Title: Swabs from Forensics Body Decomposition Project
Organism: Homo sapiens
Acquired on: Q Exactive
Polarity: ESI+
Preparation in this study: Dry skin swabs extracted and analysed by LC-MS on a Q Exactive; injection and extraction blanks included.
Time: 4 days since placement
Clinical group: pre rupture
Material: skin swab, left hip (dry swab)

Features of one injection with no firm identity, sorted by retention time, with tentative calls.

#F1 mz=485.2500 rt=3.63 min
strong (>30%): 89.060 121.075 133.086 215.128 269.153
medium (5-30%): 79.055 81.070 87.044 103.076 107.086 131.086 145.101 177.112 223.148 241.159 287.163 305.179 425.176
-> Ranked ion formulas (unconfirmed): C23H37N2O9+ (90% of fragment height). Fragments with one fitting formula: 145.101 C11H13+, 131.086 C10H11+, 107.086 C8H11+, 89.060 C4H9O2+, 87.044 C4H7O2+, 81.070 C6H9+, 79.055 C6H7+. Commonly read as 89.060 (polyethylene glycol unit), though other structures fit.

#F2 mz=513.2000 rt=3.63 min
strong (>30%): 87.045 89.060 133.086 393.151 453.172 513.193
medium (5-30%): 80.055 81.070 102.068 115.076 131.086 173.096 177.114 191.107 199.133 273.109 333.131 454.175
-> Fragments with one fitting formula: 131.086 C10H11+, 89.060 C4H9O2+, 87.045 C4H7O2+, 81.070 C6H9+. Commonly read as 89.060 (polyethylene glycol unit), though other structures fit.

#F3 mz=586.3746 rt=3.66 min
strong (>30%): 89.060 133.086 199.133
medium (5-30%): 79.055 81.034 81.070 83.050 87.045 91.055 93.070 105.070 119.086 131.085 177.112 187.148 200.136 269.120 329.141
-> Ranked ion formulas (unconfirmed): C34H52NO7+ (93% of fragment height). Under C34H52NO7+: peaks explained: 199.133 C11H19O3+, 187.148 C14H19+, 131.085 C10H11+, 119.086 C9H11+, 105.070 C8H9+, 93.070 C7H9+, 91.055 C7H7+, 87.045 C4H7O2+, 83.050 C5H7O+, 81.070 C6H9+, 81.034 C5H5O+, 79.055 C6H7+.

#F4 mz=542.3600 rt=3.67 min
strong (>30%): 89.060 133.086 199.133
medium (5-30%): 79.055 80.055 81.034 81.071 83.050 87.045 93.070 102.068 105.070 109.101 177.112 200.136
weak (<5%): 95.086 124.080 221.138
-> Fragments with one fitting formula: 109.101 C8H13+, 105.070 C8H9+, 93.070 C7H9+, 89.060 C4H9O2+, 87.045 C4H7O2+, 83.050 C5H7O+, 81.071 C6H9+, 81.034 C5H5O+, 79.055 C6H7+. Commonly read as 89.060 (polyethylene glycol unit), though other structures fit.

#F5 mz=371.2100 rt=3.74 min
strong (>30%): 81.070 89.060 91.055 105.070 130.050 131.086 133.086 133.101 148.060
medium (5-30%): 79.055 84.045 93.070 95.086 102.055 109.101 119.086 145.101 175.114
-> Fragments with one fitting formula: 145.101 C11H13+, 131.086 C10H11+, 130.050 C5H8NO3+, 119.086 C9H11+, 109.101 C8H13+, 105.070 C8H9+, 102.055 C4H8NO2+, 95.086 C7H11+, 93.070 C7H9+, 91.055 C7H7+, 89.060 C4H9O2+, 84.045 C4H6NO+, 81.070 C6H9+, 79.055 C6H7+. Commonly read as 91.055 (benzyl or tropylium), 89.060 (polyethylene glycol unit), 84.045 (glutamate or glutamine fragment), though other structures fit.

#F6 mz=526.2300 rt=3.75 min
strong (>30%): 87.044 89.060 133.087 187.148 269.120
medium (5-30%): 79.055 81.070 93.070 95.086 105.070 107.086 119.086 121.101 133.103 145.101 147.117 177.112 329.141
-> Fragments with one fitting formula: 147.117 C11H15+, 145.101 C11H13+, 121.101 C9H13+, 119.086 C9H11+, 107.086 C8H11+, 105.070 C8H9+, 95.086 C7H11+, 93.070 C7H9+, 89.060 C4H9O2+, 87.044 C4H7O2+, 81.070 C6H9+, 79.055 C6H7+. Commonly read as 89.060 (polyethylene glycol unit), though other structures fit.

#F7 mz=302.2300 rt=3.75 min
strong (>30%): 87.045 [C4H7O2+] 302.232 [C16H32NO4+ (precursor)]
medium (5-30%): 88.048 107.086 [C8H11+ (C8H21NO4 lost)] 121.101 [C9H13+ (C7H19NO4 lost)] 139.112 [C9H15O+ (C7H17NO3 lost)] 149.096 [C10H13O+ (C6H19NO3 lost)] 156.175 [C10H22N+ (C6H10O4 lost)] 167.107 185.117 [C10H17O3+ (C6H15NO lost)] 227.127 242.211 [C14H28NO2+ (C2H4O2 lost)]
weak (<5%): 79.055 81.070 93.070 [C7H9+] 95.086 216.195 243.215
-> Tentative composition C16H32NO4+. Confidence 0.61.

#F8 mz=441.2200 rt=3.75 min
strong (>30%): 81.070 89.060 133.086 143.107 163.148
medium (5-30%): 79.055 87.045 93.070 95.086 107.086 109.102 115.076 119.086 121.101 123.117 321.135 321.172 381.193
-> Fragments with one fitting formula: 163.148 C12H19+, 123.117 C9H15+, 121.101 C9H13+, 119.086 C9H11+, 109.102 C8H13+, 107.086 C8H11+, 95.086 C7H11+, 93.070 C7H9+, 89.060 C4H9O2+, 87.045 C4H7O2+, 81.070 C6H9+, 79.055 C6H7+. Commonly read as 89.060 (polyethylene glycol unit), though other structures fit.

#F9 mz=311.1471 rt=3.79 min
strong (>30%): 251.125 [C12H20NaO4+ (C2H4O2 lost)] 311.146 [C14H24NaO6+ (precursor)]
medium (5-30%): 133.101 191.105 [C10H16NaO2+ (C4H8O4 lost)] 252.128
weak (<5%): 81.070 [C6H9+] 91.055 [C7H7+] 93.070 [C7H9+] 105.070 [C8H9+] 107.086 [C8H11+] 109.101 [C8H13+] 119.086 [C9H11+ (C5H13NaO6 lost)] 121.103 137.096 [C9H13O+ (C5H11NaO5 lost)] 147.117 [C11H15+ (C3H9NaO6 lost)] 149.060 [C9H9O2+ (C5H15NaO4 lost)] 151.112 [C10H15O+ (C4H9NaO5 lost)] 193.122 [C12H17O2+ (C2H7NaO4 lost)]
-> Tentative composition C14H24NaO6+. Confidence 0.59.

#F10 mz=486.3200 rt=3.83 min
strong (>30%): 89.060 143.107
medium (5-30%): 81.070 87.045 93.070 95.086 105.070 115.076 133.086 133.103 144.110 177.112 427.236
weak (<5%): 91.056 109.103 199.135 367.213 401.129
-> Fragments with one fitting formula: 105.070 C8H9+, 95.086 C7H11+, 93.070 C7H9+, 89.060 C4H9O2+, 87.045 C4H7O2+, 81.070 C6H9+. Commonly read as 89.060 (polyethylene glycol unit), though other structures fit.

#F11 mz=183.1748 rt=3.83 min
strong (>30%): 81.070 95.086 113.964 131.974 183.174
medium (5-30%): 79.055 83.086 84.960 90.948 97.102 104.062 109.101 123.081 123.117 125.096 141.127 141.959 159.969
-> Ion C12H23O+, likely [M+H]+ of C12H22O; structure open.

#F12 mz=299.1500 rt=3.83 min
strong (>30%): 79.055 [C6H7+] 81.070 [C6H9+] 89.060 [C4H9O2+] 91.055 [C7H7+] 93.070 [C7H9+] 95.086 [C7H11+] 105.070 [C8H9+ (C7H14O6 lost)] 107.086 [C8H11+ (C7H12O6 lost)] 119.086 [C9H11+ (C6H12O6 lost)] 121.101 [C9H13+ (C6H10O6 lost)] 133.101 135.117 [C10H15+ (C5H8O6 lost)] 161.096 [C11H13O+ (C4H10O5 lost)] 163.111 [C11H15O+ (C4H8O5 lost)] 179.107 [C11H15O2+ (C4H8O4 lost)]
medium (5-30%): 133.086 145.101 [C11H13+ (C4H10O6 lost)] 181.122 [C11H17O2+ (C4H6O4 lost)]
-> Tentative composition C15H23O6+. Confidence 0.53.

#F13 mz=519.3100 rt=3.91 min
strong (>30%): 89.060 [C4H9O2+] 133.086 447.292 [C21H44NaO8+ (C3H4O2 lost)] 519.314 [C24H48NaO10+ (precursor)]
medium (5-30%): 79.055 [C6H7+] 80.055 81.070 [C6H9+] 87.045 [C4H7O2+] 93.070 [C7H9+] 105.070 [C8H9+] 107.086 [C8H11+] 177.112 185.132 [C14H17+] 203.143 [C14H19O+] 221.080 [C12H13O4+] 429.283 [C21H42NaO7+ (C3H6O3 lost)] 448.296 503.315
-> Ion C24H48NaO10+, likely [M+Na]+ of C24H48O10; structure open. Confidence 0.89.
Candidates for C24H48O10 [M+Na]+, with the chance of each: CCCCCCCOCCOCCOCCOCCOCCOCCOCCOCCC(=O)O, p=28%; CCCCCCCCCCCC(=O)OCC(O)COCC(O)COCC(O)COCC(O)CO, p=5%; CCCCCCC(OCC(O)CO)C(O)C(O)C(CCCCCCCC(=O)O)OCC(O)CO, p=4%; something else, p=63%

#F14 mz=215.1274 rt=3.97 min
strong (>30%): 95.086 [C7H11+ (C4H8O4 lost)]
medium (5-30%): 93.070 [C7H9+ (C4H10O4 lost)] 96.089
weak (<5%): 109.101 113.096 155.107
-> Ion C11H19O4+, likely [M+H]+ of C11H18O4; structure open. Confidence 0.88.
Candidates for C11H18O4 [M+H]+, with the chance of each: [2-(acetyloxymethyl)cyclopentyl]methyl acetate, CC(=O)OCC1CCCC1COC(C)=O, p=10%; [1-(acetyloxymethyl)cyclopentyl]methyl acetate, CC(=O)OCC1(COC(C)=O)CCCC1, p=6%; [(1R,2R)-2-acetyloxycycloheptyl] acetate, CC(=O)OC1CCCCCC1OC(C)=O, p=3%; something else, p=81%

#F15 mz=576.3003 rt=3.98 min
strong (>30%): 269.153 [C18H21O2+] 361.200 421.221
medium (5-30%): 89.060 [C4H9O2+] 109.065 [C7H9O+] 117.055 [C5H9O3+] 131.085 [C10H11+] 137.060 [C8H9O2+] 149.096 [C10H13O+] 185.117 [C10H17O3+] 209.132 [C16H17+] 223.148 [C17H19+] 241.158 [C17H21O+] 251.146 287.164 [C18H23O3+] 343.190 362.204 379.211 [C21H31O6+ (C6H15NO6 lost)]
-> Ion C27H46NO12+, likely [M+NH4]+ of C27H42O12; structure open. Confidence 0.96.

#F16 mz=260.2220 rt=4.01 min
strong (>30%): 116.071 [C5H10NO2+ (C9H20O lost)] 260.222 [C14H30NO3+ (precursor)]
medium (5-30%): 102.055 [C4H8NO2+ (C10H22O lost)]
weak (<5%): 85.102 86.061 88.076 106.087 117.074 182.190 214.216 [C13H28NO+ (CH2O2 lost)] 242.211 [C14H28NO2+ (H2O lost)]
-> [M+H]+ of C14H29NO3; probably CCCCCCCCCCNC(C(=O)O)C(C)O or a near isomer. Class: Carboxylic acids and derivatives. Confidence 0.79.
Candidates for C14H29NO3 [M+H]+, with the chance of each: CCCCCCCCCCNC(C(=O)O)C(C)O, p=79%; something else, p=21%

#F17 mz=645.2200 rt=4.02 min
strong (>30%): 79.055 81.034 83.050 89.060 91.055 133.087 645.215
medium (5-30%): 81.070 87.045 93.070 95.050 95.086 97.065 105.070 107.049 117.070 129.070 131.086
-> Ranked ion formulas (unconfirmed): C32H37O14+ (90% of fragment height); C25H41O19+ (90% of fragment height). Fragments with one fitting formula: 131.086 C10H11+, 129.070 C10H9+, 117.070 C9H9+, 105.070 C8H9+, 95.086 C7H11+, 93.070 C7H9+, 91.055 C7H7+, 89.060 C4H9O2+, 87.045 C4H7O2+, 83.050 C5H7O+, 81.070 C6H9+, 81.034 C5H5O+, 79.055 C6H7+. Commonly read as 91.055 (benzyl or tropylium), 89.060 (polyethylene glycol unit), though other structures fit.

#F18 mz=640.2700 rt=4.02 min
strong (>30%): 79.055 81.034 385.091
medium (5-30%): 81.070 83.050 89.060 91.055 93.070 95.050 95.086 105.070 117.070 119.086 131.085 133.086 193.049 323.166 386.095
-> Fragments with one fitting formula: 131.085 C10H11+, 119.086 C9H11+, 117.070 C9H9+, 105.070 C8H9+, 95.086 C7H11+, 93.070 C7H9+, 91.055 C7H7+, 89.060 C4H9O2+, 83.050 C5H7O+, 81.070 C6H9+, 81.034 C5H5O+, 79.055 C6H7+. Commonly read as 91.055 (benzyl or tropylium), 89.060 (polyethylene glycol unit), though other structures fit.

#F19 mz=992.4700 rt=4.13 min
strong (>30%): 81.034 [C5H5O+] 89.060 [C4H9O2+] 385.091 [C20H17O8+] 429.117 [C22H21O9+]
medium (5-30%): 79.055 [C6H7+] 81.070 [C6H9+] 83.050 [C5H7O+] 91.055 [C7H7+] 93.070 [C7H9+] 95.050 [C6H7O+] 105.070 [C8H9+] 107.049 [C7H7O+] 117.070 [C9H9+] 131.085 [C10H11+] 133.086 193.049 [C10H9O4+] 386.095 473.144 [C24H25O10+]
-> Ion C46H74NO22+, likely [M+NH4]+ of C46H70O22; structure open. A better scan would help confirm this. Confidence 0.74.

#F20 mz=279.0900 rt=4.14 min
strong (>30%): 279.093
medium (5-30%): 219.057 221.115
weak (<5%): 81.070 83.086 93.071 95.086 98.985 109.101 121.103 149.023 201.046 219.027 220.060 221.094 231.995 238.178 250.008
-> Fragments with one fitting formula: 109.101 C8H13+, 95.086 C7H11+, 81.070 C6H9+.

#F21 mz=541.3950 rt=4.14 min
strong (>30%): 89.060 [C4H9O2+ from *COC(C)CO] 117.091 [C6H13O2+]
medium (5-30%): 87.045 [C4H7O2+] 110.036 115.076 [C6H11O2+] 118.094 133.086 159.117 [C12H15+] 175.133 [C9H19O3+] 177.112 193.049 [C10H9O4+] 233.175 [C12H25O4+] 301.141 361.161 385.091 421.182 447.346 481.202
-> [M+H]+ of C27H56O10, probably PPG (9), CC(O)COC(C)COC(C)COC(C)COC(C)COC(C)COC(C)COC(C)COC(C)CO. Class: Organooxygen compounds. Confidence 0.75.
Candidates for C27H56O10 [M+H]+, with the chance of each: PPG (9), CC(O)COC(C)COC(C)COC(C)COC(C)COC(C)COC(C)COC(C)COC(C)CO, p=75%; something else, p=25%

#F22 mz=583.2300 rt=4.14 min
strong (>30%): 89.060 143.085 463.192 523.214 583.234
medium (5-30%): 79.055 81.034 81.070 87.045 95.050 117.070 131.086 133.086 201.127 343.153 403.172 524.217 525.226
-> Ranked ion formulas (unconfirmed): C33H36NaO8+ (100% of fragment height). Fragments with one fitting formula: 143.085 C11H11+, 131.086 C10H11+, 117.070 C9H9+, 89.060 C4H9O2+, 87.045 C4H7O2+, 81.070 C6H9+, 81.034 C5H5O+, 79.055 C6H7+. Commonly read as 89.060 (polyethylene glycol unit), though other structures fit.

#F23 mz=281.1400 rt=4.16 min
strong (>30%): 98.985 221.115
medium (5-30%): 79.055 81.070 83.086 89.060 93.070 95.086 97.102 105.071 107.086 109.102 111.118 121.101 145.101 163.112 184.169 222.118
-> Fragments with one fitting formula: 145.101 C11H13+, 121.101 C9H13+, 111.118 C8H15+, 109.102 C8H13+, 107.086 C8H11+, 97.102 C7H13+, 95.086 C7H11+, 93.070 C7H9+, 89.060 C4H9O2+, 83.086 C6H11+, 81.070 C6H9+, 79.055 C6H7+.

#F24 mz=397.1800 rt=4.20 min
strong (>30%): 277.141 [C14H22NaO4+ (C4H8O4 lost)] 337.162 [C16H26NaO6+ (C2H4O2 lost)] 397.183 [C18H30NaO8+ (precursor)]
medium (5-30%): 93.070 [C7H9+] 105.070 [C8H9+] 119.086 [C9H11+] 159.117 [C12H15+] 201.127 [C14H17O+ (C4H13NaO7 lost)] 219.138 [C14H19O2+ (C4H11NaO6 lost)] 249.185 [C16H25O2+ (C2H5NaO6 lost)] 278.145 320.222 338.166 338.231
weak (<5%): 81.070 [C6H9+] 87.045 [C4H7O2+] 109.101 [C8H13+] 221.117 [C13H17O3+ (C5H13NaO5 lost)]
-> Tentative composition C18H30NaO8+. This ion alone may not settle the call. Confidence 0.53.

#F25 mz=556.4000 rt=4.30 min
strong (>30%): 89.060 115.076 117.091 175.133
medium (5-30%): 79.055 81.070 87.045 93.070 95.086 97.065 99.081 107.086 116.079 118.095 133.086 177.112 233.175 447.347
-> Fragments with one fitting formula: 107.086 C8H11+, 95.086 C7H11+, 93.070 C7H9+, 89.060 C4H9O2+, 87.045 C4H7O2+, 81.070 C6H9+, 79.055 C6H7+. Commonly read as 89.060 (polyethylene glycol unit), though other structures fit.
